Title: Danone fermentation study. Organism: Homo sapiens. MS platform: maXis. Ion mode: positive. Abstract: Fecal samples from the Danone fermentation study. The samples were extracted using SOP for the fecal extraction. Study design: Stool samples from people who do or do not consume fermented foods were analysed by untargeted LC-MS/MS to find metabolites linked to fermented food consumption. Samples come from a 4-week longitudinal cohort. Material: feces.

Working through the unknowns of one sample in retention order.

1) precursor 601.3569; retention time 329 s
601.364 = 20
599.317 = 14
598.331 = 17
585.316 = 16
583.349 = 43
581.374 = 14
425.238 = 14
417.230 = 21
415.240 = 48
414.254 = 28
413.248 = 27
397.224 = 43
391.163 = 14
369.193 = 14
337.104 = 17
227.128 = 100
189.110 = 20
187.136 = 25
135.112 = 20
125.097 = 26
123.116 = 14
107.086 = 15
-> Neutral losses: H2O to 583.349. Fragments with one fitting formula: 125.097 C8H13O+, 107.086 C8H11+. Tentative formulas, best first: C30H50N4NaO7+ (score 0.17, explains 80%).

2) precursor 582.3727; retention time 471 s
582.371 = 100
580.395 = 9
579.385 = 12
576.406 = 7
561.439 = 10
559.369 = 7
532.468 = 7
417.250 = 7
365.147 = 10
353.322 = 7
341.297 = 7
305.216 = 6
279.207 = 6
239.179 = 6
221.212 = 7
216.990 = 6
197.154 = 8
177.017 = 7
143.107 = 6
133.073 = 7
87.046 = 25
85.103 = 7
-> Unassigned.

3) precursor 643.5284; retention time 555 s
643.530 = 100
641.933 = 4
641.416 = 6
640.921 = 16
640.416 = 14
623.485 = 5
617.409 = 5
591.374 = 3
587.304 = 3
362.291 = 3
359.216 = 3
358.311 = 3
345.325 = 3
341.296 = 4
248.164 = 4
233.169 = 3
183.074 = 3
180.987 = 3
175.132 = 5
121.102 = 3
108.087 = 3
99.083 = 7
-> Tentative composition C39H72NaO5+. This ion alone may not settle the call.
